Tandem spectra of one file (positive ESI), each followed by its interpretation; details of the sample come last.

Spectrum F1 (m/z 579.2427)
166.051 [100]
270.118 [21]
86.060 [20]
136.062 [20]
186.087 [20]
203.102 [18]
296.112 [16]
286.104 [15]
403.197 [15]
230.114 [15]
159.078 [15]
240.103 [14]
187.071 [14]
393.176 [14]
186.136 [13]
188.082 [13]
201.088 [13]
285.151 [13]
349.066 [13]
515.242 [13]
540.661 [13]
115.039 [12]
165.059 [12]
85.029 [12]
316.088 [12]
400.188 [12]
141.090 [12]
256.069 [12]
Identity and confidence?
Fragments with one fitting formula: 115.039 C5H7O3+, 86.060 C4H8NO+, 85.029 C4H5O2+. Eluted at 67 s.

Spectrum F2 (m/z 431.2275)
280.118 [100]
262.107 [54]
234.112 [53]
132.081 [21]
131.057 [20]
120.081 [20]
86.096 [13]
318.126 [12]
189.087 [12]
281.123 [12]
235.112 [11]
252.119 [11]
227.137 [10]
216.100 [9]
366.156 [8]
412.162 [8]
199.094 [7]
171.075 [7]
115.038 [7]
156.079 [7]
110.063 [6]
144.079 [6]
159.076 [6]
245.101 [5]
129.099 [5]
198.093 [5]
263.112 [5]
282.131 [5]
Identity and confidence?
Ranked ion formulas (unconfirmed): C19H33N6NaO2P+ 0.12. Fragments with one fitting formula: 159.076 C6H11N2O3+, 132.081 C9H10N+, 120.081 C8H10N+, 86.096 C5H12N+. Often a marker: 120.081 (phenylalanine immonium); isomers are possible. Eluted at 97 s.

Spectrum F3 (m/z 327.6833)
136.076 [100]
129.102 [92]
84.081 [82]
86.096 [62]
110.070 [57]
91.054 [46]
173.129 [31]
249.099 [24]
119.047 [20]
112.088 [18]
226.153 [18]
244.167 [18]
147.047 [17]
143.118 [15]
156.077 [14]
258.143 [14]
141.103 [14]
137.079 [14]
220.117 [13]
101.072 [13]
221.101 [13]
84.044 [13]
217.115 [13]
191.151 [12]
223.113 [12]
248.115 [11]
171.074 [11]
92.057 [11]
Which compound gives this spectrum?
Fragments with one fitting formula: 101.072 C4H9N2O+, 91.054 C7H7+, 86.096 C5H12N+, 84.081 C5H10N+, 84.044 C4H6NO+. Often a marker: 91.054 (benzyl or tropylium), 86.096 (leucine or isoleucine immonium), 84.081 (lysine or pipecolate immonium); isomers are possible. Eluted at 136 s.

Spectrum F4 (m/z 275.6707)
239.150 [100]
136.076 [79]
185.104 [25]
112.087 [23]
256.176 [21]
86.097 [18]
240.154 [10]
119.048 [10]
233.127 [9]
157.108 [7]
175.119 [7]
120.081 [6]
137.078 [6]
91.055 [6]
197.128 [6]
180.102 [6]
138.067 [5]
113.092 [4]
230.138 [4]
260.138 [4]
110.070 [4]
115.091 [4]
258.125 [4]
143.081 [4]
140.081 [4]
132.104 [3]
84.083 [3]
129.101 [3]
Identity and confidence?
Unassigned. Eluted at 142 s.

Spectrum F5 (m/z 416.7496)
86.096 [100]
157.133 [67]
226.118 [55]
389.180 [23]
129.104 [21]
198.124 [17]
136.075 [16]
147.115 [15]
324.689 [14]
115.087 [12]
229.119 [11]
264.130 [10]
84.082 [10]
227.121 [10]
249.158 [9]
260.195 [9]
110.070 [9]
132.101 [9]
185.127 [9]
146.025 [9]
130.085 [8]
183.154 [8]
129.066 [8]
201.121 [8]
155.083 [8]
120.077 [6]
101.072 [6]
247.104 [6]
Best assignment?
Fragments with one fitting formula: 115.087 C5H11N2O+, 101.072 C4H9N2O+, 86.096 C5H12N+. Often a marker: 86.096 (leucine or isoleucine immonium); isomers are possible. Eluted at 146 s.

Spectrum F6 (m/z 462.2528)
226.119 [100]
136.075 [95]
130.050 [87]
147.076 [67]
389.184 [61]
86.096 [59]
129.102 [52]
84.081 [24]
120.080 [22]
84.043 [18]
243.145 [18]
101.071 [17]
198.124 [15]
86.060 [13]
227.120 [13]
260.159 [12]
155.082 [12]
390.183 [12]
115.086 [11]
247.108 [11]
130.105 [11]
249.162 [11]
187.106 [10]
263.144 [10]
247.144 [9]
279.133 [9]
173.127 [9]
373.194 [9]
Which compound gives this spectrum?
Fragments with one fitting formula: 147.076 C5H11N2O3+, 130.050 C5H8NO3+, 120.080 C8H10N+, 115.086 C5H11N2O+, 101.071 C4H9N2O+, 86.096 C5H12N+, 86.060 C4H8NO+, 84.081 C5H10N+. Often a marker: 120.080 (phenylalanine immonium), 86.096 (leucine or isoleucine immonium), 84.081 (lysine or pipecolate immonium); isomers are possible. Eluted at 148 s.

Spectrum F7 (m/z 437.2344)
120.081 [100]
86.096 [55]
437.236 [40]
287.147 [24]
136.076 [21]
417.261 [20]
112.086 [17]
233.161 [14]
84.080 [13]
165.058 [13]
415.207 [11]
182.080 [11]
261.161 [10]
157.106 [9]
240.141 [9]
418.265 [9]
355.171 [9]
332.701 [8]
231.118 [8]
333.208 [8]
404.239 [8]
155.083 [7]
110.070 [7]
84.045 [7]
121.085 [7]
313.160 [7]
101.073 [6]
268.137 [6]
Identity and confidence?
Fragments with one fitting formula: 120.081 C8H10N+, 112.086 C5H10N3+, 86.096 C5H12N+, 84.080 C5H10N+, 84.045 C4H6NO+. Often a marker: 120.081 (phenylalanine immonium), 86.096 (leucine or isoleucine immonium); isomers are possible. Eluted at 152 s.

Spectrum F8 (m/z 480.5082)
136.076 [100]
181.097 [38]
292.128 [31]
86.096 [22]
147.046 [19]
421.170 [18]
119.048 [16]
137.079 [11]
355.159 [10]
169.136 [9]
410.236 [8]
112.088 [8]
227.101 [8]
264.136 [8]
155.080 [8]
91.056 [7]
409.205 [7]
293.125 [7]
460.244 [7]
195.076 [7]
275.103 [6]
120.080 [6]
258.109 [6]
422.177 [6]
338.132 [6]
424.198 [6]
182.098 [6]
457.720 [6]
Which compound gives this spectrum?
Fragments with one fitting formula: 120.080 C8H10N+, 86.096 C5H12N+. Often a marker: 86.096 (leucine or isoleucine immonium); isomers are possible. Eluted at 202 s.

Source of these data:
Organism or sample type: Cutibacterium acnes
Instrument: maXis
Material: bacterial culture
Strain: Propionibacterium acnes HL043PA2
Extract: methanol
Method: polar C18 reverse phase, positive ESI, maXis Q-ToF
Time: 72 h anaerobic incubation
Medium: fecal culture medium with bile salts
Dataset: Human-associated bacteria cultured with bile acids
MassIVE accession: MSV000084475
